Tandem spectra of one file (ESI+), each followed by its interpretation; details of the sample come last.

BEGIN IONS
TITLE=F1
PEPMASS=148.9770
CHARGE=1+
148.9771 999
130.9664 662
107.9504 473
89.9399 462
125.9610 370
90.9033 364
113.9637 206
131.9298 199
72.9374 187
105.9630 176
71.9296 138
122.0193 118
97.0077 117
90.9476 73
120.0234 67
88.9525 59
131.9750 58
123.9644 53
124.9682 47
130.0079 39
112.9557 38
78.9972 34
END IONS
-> Reads as inorganic or metal-containing ion. Estimated probability 0.80. It comes off at 2.2 min.

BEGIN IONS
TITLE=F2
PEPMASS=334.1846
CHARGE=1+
170.1176 999 C9H16NO2+
84.9597 129
152.1073 97 C9H14NO+
135.0805 87 C9H11O+
129.0544 82 C6H9O3+
246.8528 74
202.2120 60
334.1819 56
83.0857 51 C6H11+
END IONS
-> Ion C15H28NO7+, likely [M+H]+ of C15H27NO7; structure open. Estimated probability 0.82. It comes off at 2.6 min.

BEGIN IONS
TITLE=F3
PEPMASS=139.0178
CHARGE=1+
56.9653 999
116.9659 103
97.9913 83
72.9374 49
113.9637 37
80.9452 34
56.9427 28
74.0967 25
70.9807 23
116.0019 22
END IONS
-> Reads as inorganic or metal-containing ion. Estimated probability 0.80. It comes off at 2.6 min.

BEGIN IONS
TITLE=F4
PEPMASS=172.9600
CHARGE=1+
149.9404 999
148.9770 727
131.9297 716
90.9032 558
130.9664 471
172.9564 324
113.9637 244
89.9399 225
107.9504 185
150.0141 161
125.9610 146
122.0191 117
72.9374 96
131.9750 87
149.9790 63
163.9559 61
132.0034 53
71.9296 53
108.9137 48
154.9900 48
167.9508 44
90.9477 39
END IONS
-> Reads as inorganic or metal-containing ion. Estimated probability 0.80. It comes off at 2.3 min.

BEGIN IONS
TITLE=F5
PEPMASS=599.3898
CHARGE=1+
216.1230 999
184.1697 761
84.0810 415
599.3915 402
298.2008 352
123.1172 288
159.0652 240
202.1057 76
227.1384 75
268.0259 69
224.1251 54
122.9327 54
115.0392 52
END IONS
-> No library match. Ranked ion formulas (unconfirmed): C31H55N2O9+ 0.27. Low-mass fragments fit 159.0652 C7H11O4+, 123.1172 C9H15+, 115.0392 C5H7O3+, 84.0810 C5H10N+. Often a marker: 84.0810 (lysine or pipecolate immonium); isomers are possible. It comes off at 2.5 min.

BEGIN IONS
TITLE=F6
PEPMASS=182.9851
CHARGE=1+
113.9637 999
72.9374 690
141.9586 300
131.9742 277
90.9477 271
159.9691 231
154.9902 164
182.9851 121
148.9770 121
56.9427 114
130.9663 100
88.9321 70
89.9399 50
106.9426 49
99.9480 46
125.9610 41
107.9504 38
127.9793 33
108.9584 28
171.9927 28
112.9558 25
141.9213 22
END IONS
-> Reads as inorganic or metal-containing ion. Estimated probability 0.80. It comes off at 2.6 min.

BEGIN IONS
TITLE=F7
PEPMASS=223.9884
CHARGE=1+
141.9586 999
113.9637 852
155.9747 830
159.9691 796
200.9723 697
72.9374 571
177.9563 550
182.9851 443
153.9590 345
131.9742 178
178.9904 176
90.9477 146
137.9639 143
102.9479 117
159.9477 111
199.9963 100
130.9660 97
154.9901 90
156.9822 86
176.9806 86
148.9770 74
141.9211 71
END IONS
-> Reads as inorganic or metal-containing ion. Estimated probability 0.80. It comes off at 2.6 min.

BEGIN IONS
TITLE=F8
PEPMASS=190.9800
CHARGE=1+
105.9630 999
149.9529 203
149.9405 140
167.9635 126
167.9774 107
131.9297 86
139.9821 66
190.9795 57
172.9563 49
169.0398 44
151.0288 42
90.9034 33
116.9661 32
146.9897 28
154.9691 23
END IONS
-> Reads as inorganic or metal-containing ion. Estimated probability 0.80. It comes off at 2.2 min.

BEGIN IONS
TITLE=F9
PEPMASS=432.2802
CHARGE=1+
89.0597 999 C4H9O2+ from *CCOCCO
133.0859 633 C6H13O3+ from *CCOCCOCCO
177.1121 153 C8H17O4+ from *CCOCCOCCOCCO
415.2540 88 C18H39O10+ (NH3 lost)
87.0441 56 C4H7O2+
130.0862 28
131.0703 27
221.1383 23
END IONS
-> [M+NH4]+ of C18H38O10, probably Nonaethylene glycol, OCCOCCOCCOCCOCCOCCOCCOCCOCCO. Estimated probability 0.88. It comes off at 2.6 min.
Candidates for C18H38O10 [M+NH4]+, with the chance of each: Nonaethylene glycol, OCCOCCOCCOCCOCCOCCOCCOCCOCCO (0.88); something else (0.12)

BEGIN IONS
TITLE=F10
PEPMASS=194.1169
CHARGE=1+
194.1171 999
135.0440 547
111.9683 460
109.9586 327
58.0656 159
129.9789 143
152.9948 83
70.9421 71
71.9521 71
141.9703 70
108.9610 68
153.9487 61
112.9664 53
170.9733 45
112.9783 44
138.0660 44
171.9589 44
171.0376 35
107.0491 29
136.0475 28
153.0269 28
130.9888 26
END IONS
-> Best ion formula, uncertain: C11H16NO2+. This scan alone may not settle the call. It comes off at 2.6 min.

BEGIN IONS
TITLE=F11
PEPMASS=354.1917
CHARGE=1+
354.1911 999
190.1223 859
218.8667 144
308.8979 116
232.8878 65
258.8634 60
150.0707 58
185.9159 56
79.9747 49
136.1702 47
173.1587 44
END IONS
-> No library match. Ranked ion formulas (unconfirmed): C18H28NO6+ 0.08. It comes off at 2.2 min.

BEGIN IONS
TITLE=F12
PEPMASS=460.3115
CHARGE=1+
89.0597 999 C4H9O2+
133.0859 747 C6H13O3+
177.1117 249 C8H17O4+
415.2539 183 C18H39O10+ (C2H7N lost)
87.0441 37
142.0689 36
343.0815 33
103.0395 33
126.8536 29
76.0841 28
195.0515 27
END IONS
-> Tentatively PEG-10EO, CCOCCOCCOCCOCCOCCOCCOCCOCCOCCO (C20H42O10, [M+NH4]+). Likely class: Organooxygen compounds. Estimated probability 0.54. It comes off at 2.6 min.
Candidates for C20H42O10 [M+NH4]+, with the chance of each: PEG-10EO, CCOCCOCCOCCOCCOCCOCCOCCOCCOCCO (0.54); something else (0.46)

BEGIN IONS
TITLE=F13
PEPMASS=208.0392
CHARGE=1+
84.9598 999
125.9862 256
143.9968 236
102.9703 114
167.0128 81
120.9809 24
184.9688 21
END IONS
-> Probably not a sample metabolite as such: calcium adduct ion, CaC7H10N3O2+. Estimated probability 0.80. It comes off at 2.6 min.

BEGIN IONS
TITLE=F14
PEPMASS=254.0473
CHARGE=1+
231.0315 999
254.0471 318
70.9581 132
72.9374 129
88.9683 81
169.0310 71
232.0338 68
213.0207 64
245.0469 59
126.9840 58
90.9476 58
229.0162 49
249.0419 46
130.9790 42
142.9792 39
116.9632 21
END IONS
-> Probably not a sample metabolite as such: iron adduct ion, FeC10H16NO3+. Estimated probability 0.74. It comes off at 2.6 min.

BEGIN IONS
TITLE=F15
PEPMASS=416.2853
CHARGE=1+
89.0598 999 C4H9O2+
133.0859 704 C6H13O3+
371.2271 307 C16H35O9+ (C2H7N lost)
177.1121 205 C8H17O4+
416.2867 37 precursor
327.2019 35
172.1259 26
392.9164 25
271.2640 24
390.8967 24
199.9822 23
283.1755 22
161.0223 21
END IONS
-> Ion C18H42NO9+, likely [M+NH4]+ of C18H38O9; structure open. Likely class: Organooxygen compounds. Estimated probability 0.83. It comes off at 2.5 min.
Candidates for C18H38O9 [M+NH4]+, with the chance of each: 3,6,9,12,15,18,21,24-octaoxahexacosan-1-ol, CCOCCOCCOCCOCCOCCOCCOCCOCCO (0.41); something else (0.59)

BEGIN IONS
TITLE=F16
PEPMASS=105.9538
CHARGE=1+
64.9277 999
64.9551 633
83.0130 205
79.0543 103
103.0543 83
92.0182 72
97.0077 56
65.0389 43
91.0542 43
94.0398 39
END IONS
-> Reads as inorganic or metal-containing ion. Estimated probability 0.80. It comes off at 2.4 min.

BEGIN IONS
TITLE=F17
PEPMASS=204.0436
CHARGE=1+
204.0438 999 precursor
139.9821 216
122.0714 124 C6H8N3+ (H2O3S lost)
95.0603 63 C5H7N2+
81.0448 40 C4H5N2+
124.0870 39 C6H10N3+ (SO3 lost)
121.9576 38
186.0328 27 C6H8N3O2S+ (H2O lost)
100.0754 24 C5H10NO+
80.9451 13
116.9663 10
125.0710 9 C6H9N2O+ (HNO2S lost)
131.9744 8
163.0490 7
162.9976 7
167.0932 7
176.9725 6
140.9829 6
END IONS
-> Ion C6H10N3O3S+, likely [M+H]+ of C6H9N3O3S; structure open. Estimated probability 0.85. It comes off at 2.4 min.
Candidates for C6H9N3O3S [M+H]+, with the chance of each: (4-amino-2-methylpyrimidin-5-yl)methanesulfonic acid, Cc1ncc(CS(=O)(=O)O)c(N)n1 (0.06); (4,6-dimethylpyrimidin-2-yl)sulfamic acid, Cc1cc(C)nc(NS(=O)(=O)O)n1 (0.06); something else (0.88)

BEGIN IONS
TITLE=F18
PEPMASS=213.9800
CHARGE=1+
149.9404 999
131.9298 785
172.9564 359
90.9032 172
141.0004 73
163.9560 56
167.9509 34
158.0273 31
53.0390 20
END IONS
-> Reads as inorganic or metal-containing ion. Estimated probability 0.80. It comes off at 2.7 min.

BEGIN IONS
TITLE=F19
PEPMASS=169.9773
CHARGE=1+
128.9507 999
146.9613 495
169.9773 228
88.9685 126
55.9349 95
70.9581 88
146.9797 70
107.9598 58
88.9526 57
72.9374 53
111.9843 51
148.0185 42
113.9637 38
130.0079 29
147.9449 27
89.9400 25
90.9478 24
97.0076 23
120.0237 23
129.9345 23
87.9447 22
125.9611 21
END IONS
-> Reads as inorganic or metal-containing ion. Estimated probability 0.80. It comes off at 2.5 min.

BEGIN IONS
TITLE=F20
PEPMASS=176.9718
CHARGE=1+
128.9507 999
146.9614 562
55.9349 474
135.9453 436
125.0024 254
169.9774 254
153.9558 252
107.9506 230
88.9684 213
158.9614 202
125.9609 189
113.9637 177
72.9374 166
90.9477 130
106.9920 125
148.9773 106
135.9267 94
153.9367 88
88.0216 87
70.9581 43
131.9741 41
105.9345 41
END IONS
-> Reads as inorganic or metal-containing ion. Estimated probability 0.80. It comes off at 2.7 min.

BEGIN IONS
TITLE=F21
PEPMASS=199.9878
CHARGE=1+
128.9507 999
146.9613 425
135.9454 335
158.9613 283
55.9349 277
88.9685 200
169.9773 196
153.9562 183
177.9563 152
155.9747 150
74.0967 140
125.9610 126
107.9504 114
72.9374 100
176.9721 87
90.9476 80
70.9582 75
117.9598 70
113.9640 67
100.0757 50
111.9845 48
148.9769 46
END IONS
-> Reads as inorganic or metal-containing ion. Estimated probability 0.80. It comes off at 2.6 min.

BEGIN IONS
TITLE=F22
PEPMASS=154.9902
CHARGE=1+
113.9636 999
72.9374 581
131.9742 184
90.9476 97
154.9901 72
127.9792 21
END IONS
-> Reads as inorganic or metal-containing ion. Estimated probability 0.80. It comes off at 2.2 min.

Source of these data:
Mass spectrometer: Q Exactive
Run type: blank
Method: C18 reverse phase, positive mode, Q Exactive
Dataset: ONR Primary - plasma
